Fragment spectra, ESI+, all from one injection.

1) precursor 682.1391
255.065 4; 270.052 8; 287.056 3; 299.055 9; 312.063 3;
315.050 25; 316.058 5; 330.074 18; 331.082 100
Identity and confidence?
Ranked ion formulas (unconfirmed): C32H28NO16+, score 0.32; C25H33NO19P+, score 0.19. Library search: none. Retention 574 s.

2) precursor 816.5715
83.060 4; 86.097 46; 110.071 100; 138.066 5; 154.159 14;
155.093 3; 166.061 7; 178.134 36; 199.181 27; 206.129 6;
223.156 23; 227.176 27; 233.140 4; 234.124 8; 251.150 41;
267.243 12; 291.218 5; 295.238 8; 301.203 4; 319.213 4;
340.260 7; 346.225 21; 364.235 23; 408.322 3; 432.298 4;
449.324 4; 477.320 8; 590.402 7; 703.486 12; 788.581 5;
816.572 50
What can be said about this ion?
Tentative composition C42H74N9O7+. Retention 578 s.
Candidates for C42H73N9O7 [M+H]+, with the chance of each: CCC(C)C1NC(=O)C(CC(C)C)NC(=O)C(C(C)CC)NC(=O)C(C(C)CC)NC(=O)C(C(C)CC)NC(=O)C(Cc2cnc[nH]2)NC(=O)C(CC(C)C)NC1=O (in silico) (11%) | none of these (89%)
Annotated peaks: 816.572: C42H74N9O7+ precursor | 788.581: C41H74N9O6+ | 703.486: C36H63N8O6+ | 340.260: C18H34N3O3+ | 301.203: C17H25N4O+ | 295.238: C17H31N2O2+ | 267.243: C16H31N2O+ | 234.124: C12H16N3O2+ | 227.176: C12H23N2O2+ | 223.156: C11H19N4O+ | 206.129: C11H16N3O+ | 199.181: C11H23N2O+ | 178.134: C10H16N3+ | 166.061: C7H8N3O2+ | 154.159: C10H20N+ | 138.066: C6H8N3O+ | 110.071: C5H8N3+ | 86.097: C5H12N+ | 83.060: C4H7N2+

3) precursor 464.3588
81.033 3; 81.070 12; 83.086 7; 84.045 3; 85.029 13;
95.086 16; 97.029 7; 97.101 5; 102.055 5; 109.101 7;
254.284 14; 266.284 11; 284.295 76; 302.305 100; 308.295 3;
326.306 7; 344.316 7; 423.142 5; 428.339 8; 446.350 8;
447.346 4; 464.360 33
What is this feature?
Tentatively the lipid HexSPB 18:0;O2 (C24H49NO7, [M+H]+). Retention 584 s.
Annotated peaks: 464.360: C24H50NO7+ precursor | 446.350: C24H48NO6+ | 428.339: C24H46NO5+ | 344.316: C20H42NO3+ | 326.306: C20H40NO2+ | 302.305: C18H40NO2+ | 284.295: C18H38NO+ | 266.284: C18H36N+ | 254.284: C17H36N+ | 109.101: C8H13+ | 102.055: C4H8NO2+ | 97.101: C7H13+ | 97.029: C5H5O2+ | 95.086: C7H11+ | 85.029: C4H5O2+ | 83.086: C6H11+ | 81.070: C6H9+

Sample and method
Organism listed for the study: Solanum lycopersicum
Mass spectrometer: Q Exactive
Material: soil
Method: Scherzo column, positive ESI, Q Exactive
Extract: methanol-water (1:1)
Data set: Tomato Endophyte Positive Mode
Tags: Tomato, Endophyte
